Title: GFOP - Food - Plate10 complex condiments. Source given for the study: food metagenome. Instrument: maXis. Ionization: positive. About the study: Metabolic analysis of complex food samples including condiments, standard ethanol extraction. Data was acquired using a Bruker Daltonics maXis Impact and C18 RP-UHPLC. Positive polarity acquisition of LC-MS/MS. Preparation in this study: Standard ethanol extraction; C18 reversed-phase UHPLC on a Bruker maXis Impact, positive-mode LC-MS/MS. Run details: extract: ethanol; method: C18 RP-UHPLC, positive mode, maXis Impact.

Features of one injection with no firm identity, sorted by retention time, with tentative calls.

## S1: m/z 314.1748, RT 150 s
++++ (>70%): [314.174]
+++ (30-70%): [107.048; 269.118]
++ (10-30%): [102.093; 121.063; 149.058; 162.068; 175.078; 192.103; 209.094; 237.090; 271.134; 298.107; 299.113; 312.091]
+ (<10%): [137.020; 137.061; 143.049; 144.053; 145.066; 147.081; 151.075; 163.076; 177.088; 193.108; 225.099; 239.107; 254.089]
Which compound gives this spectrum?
Ion formula probably C19H24NO3+. The call may need more than this one scan.

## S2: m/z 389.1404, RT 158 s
++++ (>70%): [389.141 [C15H26NaO10+ precursor]]
++ (10-30%): [161.057 [C8H10NaO2+]; 327.138; 329.121 [C15H21O8+ loss of H5NaO2]]
+ (<10%): [162.065; 193.081; 211.094 [C9H16NaO4+]; 245.100 [C11H17O6+]; 328.149; 329.090; 371.130 [C15H24NaO9+ loss of H2O]]
What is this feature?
Likely formula C15H26O10 ([M+Na]+, ion C15H26NaO10+). Estimated probability 0.96.
Possible structures for C15H26O10 [M+Na]+ (probability): CC(C)OC1OC(COC(=O)CC(C)(O)CC(=O)O)C(O)C(O)C1O: 38%; CC(C)OC1OC(CO)C(OC(=O)CC(C)(O)CC(=O)O)C(O)C1O: 10%; something else: 52%

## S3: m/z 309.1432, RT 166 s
++++ (>70%): [203.033; 221.043 [C11H9O5+ loss of C4H12N2]]
++ (10-30%): [147.042 [C9H7O2+]; 175.039 [C10H7O3+]; 204.035; 222.047]
+ (<10%): [119.049 [C8H7O+]; 274.106 [C15H16NO4+ loss of H2O + NH3]]
What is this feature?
Ion formula probably C15H21N2O5+. The call may need more than this one scan. Estimated probability 0.61.

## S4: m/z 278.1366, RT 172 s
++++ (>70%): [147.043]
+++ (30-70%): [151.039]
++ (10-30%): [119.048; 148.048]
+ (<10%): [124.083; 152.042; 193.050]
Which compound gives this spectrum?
Formula candidates: C15H20NO4+ (score 0.29, explains 54%). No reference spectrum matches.

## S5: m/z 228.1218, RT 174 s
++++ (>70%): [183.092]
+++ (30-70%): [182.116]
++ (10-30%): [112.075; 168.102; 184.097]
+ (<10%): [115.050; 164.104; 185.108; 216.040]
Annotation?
Ion formula probably C11H18NO4+.

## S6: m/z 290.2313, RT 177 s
++++ (>70%): [161.132 [C12H17+]]
++ (10-30%): [98.096 [C6H12N+]; 105.069 [C8H9+]; 119.085 [C9H11+]; 162.135; 201.163 [C15H21+ loss of H11NO4]; 219.177; 237.184 [C15H25O2+ loss of 2 H2O + NH3]]
+ (<10%): [81.068; 95.085 [C7H11+]; 107.084 [C8H11+]; 121.100 [C9H13+]; 133.101 [C10H13+]; 135.041; 135.118; 137.053; 145.099; 149.131; 159.118; 161.057; 163.109; 175.149; 202.166; 203.041; 232.138; 243.076; 288.118; 288.162]
Identity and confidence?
Ion formula probably C15H32NO4+. Likely class: Prenol lipids. Estimated probability 0.82.

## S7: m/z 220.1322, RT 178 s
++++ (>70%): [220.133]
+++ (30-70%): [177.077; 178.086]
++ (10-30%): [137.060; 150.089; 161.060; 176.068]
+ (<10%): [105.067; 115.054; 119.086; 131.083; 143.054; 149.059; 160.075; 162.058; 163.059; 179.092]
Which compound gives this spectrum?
Ion formula probably C13H18NO2+.

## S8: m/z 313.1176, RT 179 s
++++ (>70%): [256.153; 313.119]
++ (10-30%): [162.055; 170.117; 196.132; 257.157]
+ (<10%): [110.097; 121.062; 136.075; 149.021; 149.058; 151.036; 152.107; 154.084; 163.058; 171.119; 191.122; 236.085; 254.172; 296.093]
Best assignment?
By mass alone: 170.117 C9H16NO2+, 152.107 C9H14NO+, 110.097 C7H12N+. No confident formula. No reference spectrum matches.

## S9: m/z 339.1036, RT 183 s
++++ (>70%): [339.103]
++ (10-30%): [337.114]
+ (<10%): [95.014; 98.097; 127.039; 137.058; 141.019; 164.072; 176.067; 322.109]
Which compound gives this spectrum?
Ion formula C14H20NaO8+; adduct and structure open. This ion alone may not settle the call.

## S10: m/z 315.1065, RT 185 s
++++ (>70%): [147.044 [C9H7O2+]; 151.039 [C8H7O3+]]
++ (10-30%): [93.034 [C6H5O+]; 111.044 [C6H7O2+]; 123.043 [C7H7O2+]; 148.047; 208.097; 218.117; 236.090; 256.131; 270.074]
+ (<10%): [85.027 [C4H5O2+]; 105.070 [C8H9+]; 110.069; 119.048 [C8H7O+]; 129.055; 135.043; 149.055; 152.041; 154.083; 163.072; 164.108; 167.034; 180.099; 219.120; 223.109; 237.092; 250.108; 265.085; 278.100; 282.092; 300.086; 301.092; 313.122]
Identity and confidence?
Ion formula probably C14H19O8+. Estimated probability 0.80.

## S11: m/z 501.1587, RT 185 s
++++ (>70%): [193.049 [C10H9O4+]]
++ (10-30%): [194.052; 286.144]
+ (<10%): [127.041; 269.117 [C17H17O3+]; 499.172]
Best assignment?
Ion formula probably C22H29O13+. Estimated probability 0.55.
Possible structures for C22H28O13 [M+H]+ (probability): COc1cc2ccc(=O)oc2cc1OC1OC(COC2OC(C)C(O)C(O)C2O)C(O)C(O)C1O: 13%; COc1cc(OC2OC(COC3OC(C)C(O)C(O)C3O)C(O)C(O)C2O)c2oc(=O)ccc2c1: 12%; something else: 75%

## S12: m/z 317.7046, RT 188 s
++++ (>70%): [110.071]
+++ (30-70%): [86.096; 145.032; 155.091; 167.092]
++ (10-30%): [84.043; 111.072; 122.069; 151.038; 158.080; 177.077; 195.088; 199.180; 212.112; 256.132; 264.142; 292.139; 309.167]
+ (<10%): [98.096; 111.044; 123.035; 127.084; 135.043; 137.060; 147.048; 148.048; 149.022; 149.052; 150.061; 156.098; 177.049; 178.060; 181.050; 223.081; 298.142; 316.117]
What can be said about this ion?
By mass alone: 98.096 C6H12N+, 86.096 C5H12N+, 84.043 C4H6NO+. Commonly read as 86.096 (leucine or isoleucine immonium), though other structures fit. No confident formula. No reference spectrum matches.

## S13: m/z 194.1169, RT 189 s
++++ (>70%): [120.080 [C8H10N+ loss of C3H6O2]]
+++ (30-70%): [103.054 [C8H7+ loss of C3H9NO2]]
++ (10-30%): [91.054 [C7H7+]]
+ (<10%): [93.069 [C7H9+]; 107.049 [C7H7O+ loss of C4H9NO]; 117.068; 121.084]
Annotation?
[M+H]+ of C11H15NO2; best candidate, uncertain: Ethyl L-phenylalanate, CCOC(=O)C(N)Cc1ccccc1. Estimated probability 0.62.
Possible structures for C11H15NO2 [M+H]+ (probability): Ethyl L-phenylalanate, CCOC(=O)C(N)Cc1ccccc1: 62%; something else: 38%

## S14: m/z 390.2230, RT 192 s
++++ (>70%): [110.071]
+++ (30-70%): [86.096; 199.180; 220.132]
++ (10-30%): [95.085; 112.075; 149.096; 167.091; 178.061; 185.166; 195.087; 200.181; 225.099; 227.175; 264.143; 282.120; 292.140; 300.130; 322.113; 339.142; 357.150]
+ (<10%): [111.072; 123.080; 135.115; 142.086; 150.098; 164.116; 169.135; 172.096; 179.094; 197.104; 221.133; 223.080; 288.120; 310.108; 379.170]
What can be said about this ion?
By mass alone: 149.096 C10H13O+, 142.086 C7H12NO2+, 95.085 C7H11+, 86.096 C5H12N+. Commonly read as 86.096 (leucine or isoleucine immonium), though other structures fit. No confident formula. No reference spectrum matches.

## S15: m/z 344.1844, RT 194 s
++++ (>70%): [344.185 [C20H26NO4+ precursor]]
+++ (30-70%): [137.060 [C8H9O2+]; 175.075 [C11H11O2+]]
++ (10-30%): [143.048 [C10H7O+]; 151.074 [C9H11O2+]; 192.102 [C11H14NO2+]; 299.128 [C18H19O4+ loss of C2H7N]]
+ (<10%): [135.117 [C10H15+]; 138.063; 145.064 [C10H9O+]; 147.042; 160.052; 176.078; 177.091; 193.109 [C11H15NO2+•]; 194.116 [C11H16NO2+]; 207.080; 235.074; 239.104 [C16H15O2+]; 241.120 [C16H17O2+]; 267.098; 268.106; 269.115 [C17H17O3+ loss of C3H9NO]; 284.102; 300.131; 301.142 [C18H21O4+ loss of C2H5N]; 312.156 [C19H22NO3+ loss of CH4O]; 342.098]
Which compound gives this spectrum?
Likely Tembetarine, COc1ccc(CC2c3cc(O)c(OC)cc3CC[N+]2(C)C)cc1O or a close isomer (C20H26NO4, [M]+). Likely class: Isoquinolines and derivatives. Estimated probability 0.89.
Possible structures for C20H26NO4 [M]+ (probability): COc1cc(CC2c3cc(O)c(OC)cc3CC[N+]2(C)C)ccc1O: 6%; Tembetarine, COc1ccc(CC2c3cc(O)c(OC)cc3CC[N+]2(C)C)cc1O: 5%; COc1ccc(CC2c3cc(OC)c(O)cc3CC[N+]2(C)C)cc1O: 4%; something else: 85%

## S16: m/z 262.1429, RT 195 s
++++ (>70%): [98.096 [C6H12N+]]
++ (10-30%): [147.043 [C9H7O2+]; 172.076 [C11H10NO+ loss of C4H10O2]; 184.075 [C12H10NO+ loss of C3H10O2]; 200.068]
+ (<10%): [99.098; 119.046; 159.063; 174.057; 175.066; 205.132; 212.070; 216.070; 262.143 [C15H20NO3+ precursor]]
Identity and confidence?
Likely formula C15H19NO3 ([M+H]+, ion C15H20NO3+). Estimated probability 0.78.
Possible structures for C15H19NO3 [M+H]+ (probability): Safrole II, O=C(CCN1CCCCC1)c1ccc2c(c1)OCO2: 13%; something else: 87%
